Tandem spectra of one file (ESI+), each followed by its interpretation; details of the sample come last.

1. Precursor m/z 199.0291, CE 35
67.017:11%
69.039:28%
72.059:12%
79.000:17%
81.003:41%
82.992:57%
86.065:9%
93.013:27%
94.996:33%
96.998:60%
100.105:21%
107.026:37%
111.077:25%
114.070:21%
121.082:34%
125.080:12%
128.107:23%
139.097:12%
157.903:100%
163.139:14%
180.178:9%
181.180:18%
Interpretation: Unknown. RT = 3869 s

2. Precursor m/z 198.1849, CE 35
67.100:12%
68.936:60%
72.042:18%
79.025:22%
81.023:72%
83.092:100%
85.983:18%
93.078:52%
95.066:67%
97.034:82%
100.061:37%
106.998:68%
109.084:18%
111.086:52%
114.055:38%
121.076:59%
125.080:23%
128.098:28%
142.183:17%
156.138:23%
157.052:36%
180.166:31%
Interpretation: Precursor loses C3H6 to 156.138. RT = 3781 s

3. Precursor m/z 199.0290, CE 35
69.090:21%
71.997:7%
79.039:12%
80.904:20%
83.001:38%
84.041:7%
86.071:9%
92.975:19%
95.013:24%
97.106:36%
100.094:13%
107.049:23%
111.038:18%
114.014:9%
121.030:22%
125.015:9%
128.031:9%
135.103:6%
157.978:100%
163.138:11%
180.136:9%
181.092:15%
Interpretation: By mass alone: 95.013 C5H3O2+, 79.039 C2H7O3+. The spectrum may be mixed. RT = 3755 s

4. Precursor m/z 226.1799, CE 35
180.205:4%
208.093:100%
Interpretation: Ion formula probably C13H24NO2+. Another ion of the same compound would help confirm this. Some main peaks are unassigned, so the spectrum may be mixed. RT = 3724 s

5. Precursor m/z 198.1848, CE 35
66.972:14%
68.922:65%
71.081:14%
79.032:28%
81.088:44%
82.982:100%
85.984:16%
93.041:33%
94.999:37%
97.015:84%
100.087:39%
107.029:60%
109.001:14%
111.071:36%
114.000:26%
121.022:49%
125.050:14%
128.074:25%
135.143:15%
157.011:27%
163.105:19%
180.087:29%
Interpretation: Ion formula probably C12H24NO+. Some main peaks are unassigned, so the spectrum may be mixed. The spectrum may be mixed. RT = 3857 s

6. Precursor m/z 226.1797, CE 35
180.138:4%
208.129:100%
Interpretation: Ion formula probably C13H24NO2+. Some main peaks are unassigned, so the spectrum may be mixed. RT = 3727 s

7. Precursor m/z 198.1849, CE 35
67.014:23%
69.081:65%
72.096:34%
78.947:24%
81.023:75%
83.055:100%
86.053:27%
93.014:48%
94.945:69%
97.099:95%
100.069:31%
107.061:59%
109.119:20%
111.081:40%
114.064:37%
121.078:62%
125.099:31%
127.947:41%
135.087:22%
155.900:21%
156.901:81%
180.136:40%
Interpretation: Ion formula probably C12H24NO+. This spectrum alone may not be enough to confirm it. Some main peaks are unassigned, so the spectrum may be mixed. RT = 3674 s

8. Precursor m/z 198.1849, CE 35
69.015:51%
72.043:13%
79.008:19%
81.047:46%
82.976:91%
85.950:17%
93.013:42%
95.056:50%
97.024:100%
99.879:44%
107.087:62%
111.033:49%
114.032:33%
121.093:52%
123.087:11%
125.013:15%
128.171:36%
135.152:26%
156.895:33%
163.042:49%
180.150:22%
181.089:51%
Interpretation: Ion formula probably C12H24NO+. Some main peaks are unassigned, so the spectrum may be mixed. RT = 3727 s

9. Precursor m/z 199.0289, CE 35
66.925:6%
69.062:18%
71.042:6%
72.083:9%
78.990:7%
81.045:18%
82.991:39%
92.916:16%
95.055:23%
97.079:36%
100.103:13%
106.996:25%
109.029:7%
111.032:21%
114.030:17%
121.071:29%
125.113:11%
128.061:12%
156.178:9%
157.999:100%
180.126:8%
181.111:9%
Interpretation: By mass alone: 109.029 C6H5O2+, 81.045 C4H5N2+. RT = 3811 s

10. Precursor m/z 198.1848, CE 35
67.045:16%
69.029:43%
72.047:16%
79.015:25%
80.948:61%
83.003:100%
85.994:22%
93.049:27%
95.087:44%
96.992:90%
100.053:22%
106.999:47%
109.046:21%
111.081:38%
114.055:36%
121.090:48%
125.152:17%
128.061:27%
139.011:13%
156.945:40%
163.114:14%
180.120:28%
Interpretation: Ion formula probably C12H24NO+. Some main peaks are unassigned, so the spectrum may be mixed. RT = 3622 s

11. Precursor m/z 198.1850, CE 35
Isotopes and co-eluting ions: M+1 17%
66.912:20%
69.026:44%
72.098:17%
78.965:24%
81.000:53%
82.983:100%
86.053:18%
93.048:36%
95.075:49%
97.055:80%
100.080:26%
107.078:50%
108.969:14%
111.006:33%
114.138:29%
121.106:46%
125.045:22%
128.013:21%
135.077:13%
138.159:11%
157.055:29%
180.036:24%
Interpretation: Ion formula probably C12H24NO+. Some main peaks are unassigned, so the spectrum may be mixed. RT = 3696 s

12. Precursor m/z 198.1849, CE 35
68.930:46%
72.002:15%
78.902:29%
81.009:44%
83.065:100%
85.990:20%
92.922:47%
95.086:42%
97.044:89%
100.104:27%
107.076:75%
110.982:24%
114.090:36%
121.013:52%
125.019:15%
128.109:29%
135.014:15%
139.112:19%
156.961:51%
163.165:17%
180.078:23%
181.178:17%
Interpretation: Ion formula probably C12H24NO+. Some main peaks are unassigned, so the spectrum may be mixed. RT = 3669 s

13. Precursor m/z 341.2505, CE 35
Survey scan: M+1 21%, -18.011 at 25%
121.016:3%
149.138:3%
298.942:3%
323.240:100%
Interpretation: Precursor loses H2O to 323.240. Tentative formulas, best first: C20H37O2S+ (40% of fragment height). RT = 3759 s

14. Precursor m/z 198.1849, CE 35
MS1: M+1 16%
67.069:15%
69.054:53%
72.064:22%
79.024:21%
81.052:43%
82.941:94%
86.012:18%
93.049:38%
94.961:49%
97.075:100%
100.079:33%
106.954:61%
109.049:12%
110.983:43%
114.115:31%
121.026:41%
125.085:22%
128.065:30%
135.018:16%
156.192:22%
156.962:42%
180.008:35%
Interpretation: Ion formula probably C12H24NO+. Some main peaks are unassigned, so the spectrum may be mixed. RT = 3620 s

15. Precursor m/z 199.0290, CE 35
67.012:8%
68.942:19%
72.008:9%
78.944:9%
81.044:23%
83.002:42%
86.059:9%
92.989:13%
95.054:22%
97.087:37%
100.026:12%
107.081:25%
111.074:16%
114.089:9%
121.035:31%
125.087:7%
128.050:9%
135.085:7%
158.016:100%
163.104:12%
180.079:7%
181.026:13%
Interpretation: By mass alone: 81.044 C4H5N2+, 72.008 C2H2NO2+. RT = 3777 s

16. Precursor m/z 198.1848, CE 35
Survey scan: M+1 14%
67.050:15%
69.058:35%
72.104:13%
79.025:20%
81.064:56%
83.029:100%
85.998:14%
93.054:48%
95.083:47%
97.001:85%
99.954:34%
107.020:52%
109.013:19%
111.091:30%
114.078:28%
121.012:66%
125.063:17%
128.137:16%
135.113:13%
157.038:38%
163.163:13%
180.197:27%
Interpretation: Unassigned. RT = 3779 s

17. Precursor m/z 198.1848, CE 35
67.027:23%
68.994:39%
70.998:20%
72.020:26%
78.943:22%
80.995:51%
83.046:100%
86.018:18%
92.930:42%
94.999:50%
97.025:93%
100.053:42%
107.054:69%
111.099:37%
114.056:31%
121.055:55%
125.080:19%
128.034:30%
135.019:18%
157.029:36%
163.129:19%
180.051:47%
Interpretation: Ion formula probably C12H24NO+. Some main peaks are unassigned, so the spectrum may be mixed. The spectrum may be mixed. RT = 3805 s

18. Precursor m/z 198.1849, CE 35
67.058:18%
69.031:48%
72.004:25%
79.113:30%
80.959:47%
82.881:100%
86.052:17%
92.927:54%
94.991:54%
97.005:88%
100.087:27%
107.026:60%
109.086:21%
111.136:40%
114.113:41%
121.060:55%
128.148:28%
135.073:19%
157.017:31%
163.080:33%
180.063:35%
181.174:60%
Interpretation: Unassigned. RT = 3754 s

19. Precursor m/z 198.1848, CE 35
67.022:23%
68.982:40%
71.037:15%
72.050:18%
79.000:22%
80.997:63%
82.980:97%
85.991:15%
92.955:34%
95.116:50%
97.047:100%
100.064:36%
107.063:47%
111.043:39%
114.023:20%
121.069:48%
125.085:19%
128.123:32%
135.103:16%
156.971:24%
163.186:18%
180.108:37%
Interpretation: Ion formula probably C12H24NO+. Some main peaks are unassigned, so the spectrum may be mixed. RT = 3830 s

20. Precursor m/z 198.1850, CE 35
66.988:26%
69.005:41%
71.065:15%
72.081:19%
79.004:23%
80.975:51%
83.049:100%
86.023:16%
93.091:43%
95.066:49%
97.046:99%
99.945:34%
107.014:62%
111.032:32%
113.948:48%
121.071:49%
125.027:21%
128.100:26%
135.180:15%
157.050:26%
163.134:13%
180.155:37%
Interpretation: Ion formula probably C12H24NO+. Some main peaks are unassigned, so the spectrum may be mixed. RT = 3808 s

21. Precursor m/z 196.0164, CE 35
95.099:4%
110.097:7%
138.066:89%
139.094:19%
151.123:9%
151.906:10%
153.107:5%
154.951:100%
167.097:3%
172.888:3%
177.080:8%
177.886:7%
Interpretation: No annotation. RT = 3806 s

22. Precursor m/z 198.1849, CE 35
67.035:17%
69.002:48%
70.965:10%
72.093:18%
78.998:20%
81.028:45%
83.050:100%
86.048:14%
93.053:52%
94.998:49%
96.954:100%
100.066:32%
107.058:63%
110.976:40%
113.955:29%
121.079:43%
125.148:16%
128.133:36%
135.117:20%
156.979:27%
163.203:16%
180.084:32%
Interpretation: Ion formula probably C12H24NO+. Some main peaks are unassigned, so the spectrum may be mixed. RT = 3701 s

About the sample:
Acquired on: LTQ-FT (Thermo Fisher Scientific)
Run details: a blank or control run
Title: LC-MS analysis of parsley
